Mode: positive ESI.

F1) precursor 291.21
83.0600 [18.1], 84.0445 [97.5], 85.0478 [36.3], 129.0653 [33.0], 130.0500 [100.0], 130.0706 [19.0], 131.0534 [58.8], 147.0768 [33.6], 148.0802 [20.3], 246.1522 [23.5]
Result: Fragments with one fitting formula: 84.0445 C4H6NO+, 83.0600 C4H7N2+. Often a marker: 84.0445 (glutamate or glutamine fragment); isomers are possible. Eluted at 4.6 min.

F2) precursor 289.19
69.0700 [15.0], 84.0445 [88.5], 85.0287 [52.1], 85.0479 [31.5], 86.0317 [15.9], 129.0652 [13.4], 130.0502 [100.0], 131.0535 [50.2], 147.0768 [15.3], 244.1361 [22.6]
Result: Fragments with one fitting formula: 85.0287 C4H5O2+, 84.0445 C4H6NO+, 69.0700 C5H9+. Often a marker: 84.0445 (glutamate or glutamine fragment); isomers are possible. Eluted at 4.6 min.

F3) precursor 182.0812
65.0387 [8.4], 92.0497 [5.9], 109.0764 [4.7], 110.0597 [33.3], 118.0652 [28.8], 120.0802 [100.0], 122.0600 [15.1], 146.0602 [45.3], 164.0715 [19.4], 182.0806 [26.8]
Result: Fragments with one fitting formula: 122.0600 C7H8NO+, 118.0652 C8H8N+, 110.0597 C6H8NO+, 92.0497 C6H6N+, 65.0387 C5H5+. Eluted at 4.6 min.

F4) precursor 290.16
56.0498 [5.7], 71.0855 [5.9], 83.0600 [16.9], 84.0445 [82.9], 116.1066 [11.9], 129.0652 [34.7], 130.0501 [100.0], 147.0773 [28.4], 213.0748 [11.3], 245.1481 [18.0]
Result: Fragments with one fitting formula: 130.0501 C5H8NO3+, 116.1066 C6H14NO+, 84.0445 C4H6NO+, 83.0600 C4H7N2+, 71.0855 C5H11+, 56.0498 C3H6N+. Often a marker: 84.0445 (glutamate or glutamine fragment); isomers are possible. Eluted at 4.8 min.

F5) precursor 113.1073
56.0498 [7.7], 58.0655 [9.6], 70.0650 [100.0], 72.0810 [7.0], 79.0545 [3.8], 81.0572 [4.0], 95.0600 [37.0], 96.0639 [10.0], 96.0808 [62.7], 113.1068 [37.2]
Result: Fragments with one fitting formula: 96.0808 C6H10N+, 72.0810 C4H10N+, 70.0650 C4H8N+, 58.0655 C3H8N+, 56.0498 C3H6N+. Often a marker: 70.0650 (proline immonium); isomers are possible. Eluted at 5.1 min.

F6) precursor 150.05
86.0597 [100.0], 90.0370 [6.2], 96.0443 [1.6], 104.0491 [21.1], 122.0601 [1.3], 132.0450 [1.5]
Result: No annotation. Eluted at 5.5 min.

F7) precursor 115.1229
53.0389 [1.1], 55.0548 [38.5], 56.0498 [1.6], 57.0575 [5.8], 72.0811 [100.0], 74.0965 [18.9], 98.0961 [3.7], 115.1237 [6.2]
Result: Fragments with one fitting formula: 74.0965 C4H12N+, 72.0811 C4H10N+. Eluted at 5.9 min.

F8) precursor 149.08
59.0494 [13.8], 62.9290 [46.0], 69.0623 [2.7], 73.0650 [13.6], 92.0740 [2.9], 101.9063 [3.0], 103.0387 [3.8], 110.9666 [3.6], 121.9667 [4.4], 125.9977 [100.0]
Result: Fragments with one fitting formula: 73.0650 C4H9O+, 59.0494 C3H7O+. Eluted at 6.1 min.

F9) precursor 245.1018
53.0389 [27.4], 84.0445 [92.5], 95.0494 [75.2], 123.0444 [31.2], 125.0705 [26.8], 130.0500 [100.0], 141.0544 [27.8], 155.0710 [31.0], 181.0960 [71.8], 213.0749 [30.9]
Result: Fragments with one fitting formula: 141.0544 C7H9O3+, 125.0705 C6H9N2O+, 123.0444 C7H7O2+, 95.0494 C6H7O+, 84.0445 C4H6NO+, 53.0389 C4H5+. Often a marker: 84.0445 (glutamate or glutamine fragment); isomers are possible. Eluted at 6.9 min.

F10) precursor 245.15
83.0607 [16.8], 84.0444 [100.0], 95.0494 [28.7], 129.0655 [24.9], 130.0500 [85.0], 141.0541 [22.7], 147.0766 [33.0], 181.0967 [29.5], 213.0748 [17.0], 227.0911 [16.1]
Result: Fragments with one fitting formula: 147.0766 C5H11N2O3+, 130.0500 C5H8NO3+, 129.0655 C5H9N2O2+, 95.0494 C6H7O+, 84.0444 C4H6NO+, 83.0607 C4H7N2+. Often a marker: 84.0444 (glutamate or glutamine fragment); isomers are possible. Eluted at 6.9 min.

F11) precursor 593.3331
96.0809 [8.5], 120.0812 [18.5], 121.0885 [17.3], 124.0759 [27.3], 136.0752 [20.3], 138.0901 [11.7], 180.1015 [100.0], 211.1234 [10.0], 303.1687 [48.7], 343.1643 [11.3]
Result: Fragments with one fitting formula: 124.0759 C7H10NO+, 120.0812 C8H10N+, 96.0809 C6H10N+. Often a marker: 120.0812 (phenylalanine immonium); isomers are possible. Eluted at 6.9 min.

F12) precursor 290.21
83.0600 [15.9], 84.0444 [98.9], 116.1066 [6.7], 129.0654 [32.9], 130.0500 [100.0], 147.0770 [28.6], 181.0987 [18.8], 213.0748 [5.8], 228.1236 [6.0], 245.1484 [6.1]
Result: Fragments with one fitting formula: 116.1066 C6H14NO+, 84.0444 C4H6NO+, 83.0600 C4H7N2+. Often a marker: 84.0444 (glutamate or glutamine fragment); isomers are possible. Eluted at 7.0 min.

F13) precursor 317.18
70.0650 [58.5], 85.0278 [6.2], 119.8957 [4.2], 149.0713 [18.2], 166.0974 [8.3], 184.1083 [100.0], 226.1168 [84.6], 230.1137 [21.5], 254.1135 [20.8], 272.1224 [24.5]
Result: Fragments with one fitting formula: 166.0974 C8H12N3O+, 70.0650 C4H8N+. Often a marker: 70.0650 (proline immonium); isomers are possible. Eluted at 7.3 min.

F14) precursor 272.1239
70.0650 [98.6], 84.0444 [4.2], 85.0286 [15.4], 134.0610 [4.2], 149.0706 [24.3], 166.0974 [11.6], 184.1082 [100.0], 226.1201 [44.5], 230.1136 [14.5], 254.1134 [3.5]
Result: Fragments with one fitting formula: 166.0974 C8H12N3O+, 149.0706 C8H9N2O+, 85.0286 C4H5O2+, 70.0650 C4H8N+. Often a marker: 70.0650 (proline immonium); isomers are possible. Eluted at 7.3 min.

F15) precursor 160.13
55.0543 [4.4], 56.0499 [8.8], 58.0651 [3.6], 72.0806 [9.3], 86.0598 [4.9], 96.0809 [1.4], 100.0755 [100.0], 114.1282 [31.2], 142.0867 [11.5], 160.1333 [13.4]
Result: Fragments with one fitting formula: 100.0755 C5H10NO+. Eluted at 7.5 min.

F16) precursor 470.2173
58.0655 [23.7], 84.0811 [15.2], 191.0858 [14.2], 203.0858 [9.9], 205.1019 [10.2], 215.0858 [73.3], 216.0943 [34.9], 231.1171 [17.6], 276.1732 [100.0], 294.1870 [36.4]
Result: Fragments with one fitting formula: 84.0811 C5H10N+, 58.0655 C3H8N+. Often a marker: 84.0811 (lysine or pipecolate immonium); isomers are possible. Eluted at 7.5 min.

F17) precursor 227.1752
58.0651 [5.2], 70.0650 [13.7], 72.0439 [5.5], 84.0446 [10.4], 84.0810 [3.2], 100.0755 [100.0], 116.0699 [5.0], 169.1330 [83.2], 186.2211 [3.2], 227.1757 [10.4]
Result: Fragments with one fitting formula: 100.0755 C5H10NO+, 84.0446 C4H6NO+, 70.0650 C4H8N+, 58.0651 C3H8N+. Eluted at 7.7 min.

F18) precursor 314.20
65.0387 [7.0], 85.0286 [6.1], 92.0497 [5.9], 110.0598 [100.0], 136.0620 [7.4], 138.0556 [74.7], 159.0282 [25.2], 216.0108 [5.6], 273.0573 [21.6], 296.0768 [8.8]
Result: Fragments with one fitting formula: 110.0598 C6H8NO+, 92.0497 C6H6N+, 85.0286 C4H5O2+, 65.0387 C5H5+. Eluted at 8.4 min.

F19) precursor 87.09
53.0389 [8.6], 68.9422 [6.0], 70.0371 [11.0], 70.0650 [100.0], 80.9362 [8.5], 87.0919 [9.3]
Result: Fragments with one fitting formula: 70.0650 C4H8N+. Often a marker: 70.0650 (proline immonium); isomers are possible. Eluted at 8.5 min.

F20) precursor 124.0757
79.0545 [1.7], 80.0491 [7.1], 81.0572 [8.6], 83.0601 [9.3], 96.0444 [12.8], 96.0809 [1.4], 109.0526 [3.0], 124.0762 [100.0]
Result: Fragments with one fitting formula: 96.0809 C6H10N+, 96.0444 C5H6NO+, 83.0601 C4H7N2+, 80.0491 C5H6N+, 79.0545 C6H7+. Eluted at 8.6 min.

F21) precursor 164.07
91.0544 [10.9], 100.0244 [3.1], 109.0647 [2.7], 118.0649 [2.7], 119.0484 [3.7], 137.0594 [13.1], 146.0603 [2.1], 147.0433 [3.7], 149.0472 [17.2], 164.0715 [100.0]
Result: Fragments with one fitting formula: 118.0649 C8H8N+, 109.0647 C7H9O+, 91.0544 C7H7+. Often a marker: 91.0544 (benzyl or tropylium); isomers are possible. Eluted at 9.0 min.

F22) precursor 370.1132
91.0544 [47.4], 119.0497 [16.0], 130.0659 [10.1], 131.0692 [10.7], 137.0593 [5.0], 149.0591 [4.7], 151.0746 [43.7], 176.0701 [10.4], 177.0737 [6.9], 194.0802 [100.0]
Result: Fragments with one fitting formula: 91.0544 C7H7+. Often a marker: 91.0544 (benzyl or tropylium); isomers are possible. Eluted at 9.1 min.

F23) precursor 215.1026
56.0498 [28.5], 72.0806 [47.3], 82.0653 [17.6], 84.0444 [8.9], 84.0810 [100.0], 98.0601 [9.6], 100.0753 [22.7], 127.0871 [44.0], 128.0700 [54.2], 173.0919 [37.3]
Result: Fragments with one fitting formula: 173.0919 C7H13N2O3+, 100.0753 C5H10NO+, 98.0601 C5H8NO+, 84.0810 C5H10N+, 84.0444 C4H6NO+, 82.0653 C5H8N+, 72.0806 C4H10N+, 56.0498 C3H6N+. Often a marker: 84.0810 (lysine or pipecolate immonium); isomers are possible. Eluted at 9.3 min.

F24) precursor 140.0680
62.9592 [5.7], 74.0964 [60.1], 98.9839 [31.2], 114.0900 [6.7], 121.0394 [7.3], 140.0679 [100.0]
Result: No annotation. Eluted at 9.9 min.

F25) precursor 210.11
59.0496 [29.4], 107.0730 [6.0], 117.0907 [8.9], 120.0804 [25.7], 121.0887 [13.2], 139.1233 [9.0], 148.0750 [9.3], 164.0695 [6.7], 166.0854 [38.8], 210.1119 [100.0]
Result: Fragments with one fitting formula: 117.0907 C6H13O2+, 59.0496 C3H7O+. Eluted at 10.0 min.

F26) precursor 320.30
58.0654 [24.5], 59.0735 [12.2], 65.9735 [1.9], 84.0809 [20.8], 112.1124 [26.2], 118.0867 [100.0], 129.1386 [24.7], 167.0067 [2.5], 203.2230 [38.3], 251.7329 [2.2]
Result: Fragments with one fitting formula: 129.1386 C7H17N2+, 118.0867 C5H12NO2+, 112.1124 C7H14N+, 84.0809 C5H10N+, 58.0654 C3H8N+. Often a marker: 84.0809 (lysine or pipecolate immonium); isomers are possible. Eluted at 10.0 min.

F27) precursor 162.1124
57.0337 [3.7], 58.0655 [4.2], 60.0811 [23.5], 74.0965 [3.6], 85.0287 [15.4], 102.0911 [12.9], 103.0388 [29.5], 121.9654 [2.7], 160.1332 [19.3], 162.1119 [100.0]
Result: Fragments with one fitting formula: 103.0388 C4H7O3+, 102.0911 C5H12NO+, 74.0965 C4H12N+, 60.0811 C3H10N+, 58.0655 C3H8N+, 57.0337 C3H5O+. Eluted at 11.0 min.

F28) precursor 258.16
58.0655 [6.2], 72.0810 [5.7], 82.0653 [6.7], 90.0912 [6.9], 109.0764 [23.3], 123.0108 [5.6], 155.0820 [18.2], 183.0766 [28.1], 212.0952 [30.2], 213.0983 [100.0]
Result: Fragments with one fitting formula: 109.0764 C6H9N2+, 90.0912 C4H12NO+, 82.0653 C5H8N+, 72.0810 C4H10N+, 58.0655 C3H8N+. Eluted at 11.2 min.

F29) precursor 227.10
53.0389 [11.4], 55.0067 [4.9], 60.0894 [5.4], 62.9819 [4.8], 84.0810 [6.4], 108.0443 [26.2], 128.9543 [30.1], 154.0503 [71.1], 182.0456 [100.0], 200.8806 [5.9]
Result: Fragments with one fitting formula: 84.0810 C5H10N+, 53.0389 C4H5+. Eluted at 11.9 min.

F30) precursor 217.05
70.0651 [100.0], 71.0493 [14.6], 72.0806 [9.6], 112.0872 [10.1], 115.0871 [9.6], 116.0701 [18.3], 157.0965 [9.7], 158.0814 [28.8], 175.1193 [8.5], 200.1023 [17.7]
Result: Fragments with one fitting formula: 112.0872 C5H10N3+, 72.0806 C4H10N+, 70.0651 C4H8N+. Often a marker: 70.0651 (proline immonium); isomers are possible. Eluted at 12.0 min.

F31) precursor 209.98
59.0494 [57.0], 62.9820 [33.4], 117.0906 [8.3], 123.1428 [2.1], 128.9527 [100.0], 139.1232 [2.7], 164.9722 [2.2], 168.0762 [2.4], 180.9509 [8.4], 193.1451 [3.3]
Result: Unassigned. Eluted at 12.8 min.

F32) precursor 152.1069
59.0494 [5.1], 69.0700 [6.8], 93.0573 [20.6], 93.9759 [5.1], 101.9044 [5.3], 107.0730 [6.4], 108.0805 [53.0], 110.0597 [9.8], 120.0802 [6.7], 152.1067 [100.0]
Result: Fragments with one fitting formula: 110.0597 C6H8NO+, 108.0805 C7H10N+, 69.0700 C5H9+, 59.0494 C3H7O+. Eluted at 16.0 min.

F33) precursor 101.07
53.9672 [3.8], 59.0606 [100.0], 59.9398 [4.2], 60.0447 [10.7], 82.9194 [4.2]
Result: Fragments with one fitting formula: 60.0447 C2H6NO+, 59.0606 C2H7N2+. Eluted at 18.8 min.

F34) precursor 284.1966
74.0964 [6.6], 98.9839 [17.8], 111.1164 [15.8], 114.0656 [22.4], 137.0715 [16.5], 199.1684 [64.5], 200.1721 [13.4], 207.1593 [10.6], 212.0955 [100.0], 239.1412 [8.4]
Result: Fragments with one fitting formula: 111.1164 C8H15+, 74.0964 C4H12N+. Eluted at 22.3 min.

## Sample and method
Organism or sample type: Homo sapiens
Acquired on: Q Exactive
Study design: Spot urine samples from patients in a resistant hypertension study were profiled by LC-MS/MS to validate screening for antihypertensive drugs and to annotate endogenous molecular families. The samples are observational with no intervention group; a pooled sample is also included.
Run details: clinical group: resistant hypertension patients; material: urine; smoking: ExSmoker; extract: chloroform/methanol/water (1:3:1); method: pHILIC, Q Exactive, positive mode MS/MS
Dataset: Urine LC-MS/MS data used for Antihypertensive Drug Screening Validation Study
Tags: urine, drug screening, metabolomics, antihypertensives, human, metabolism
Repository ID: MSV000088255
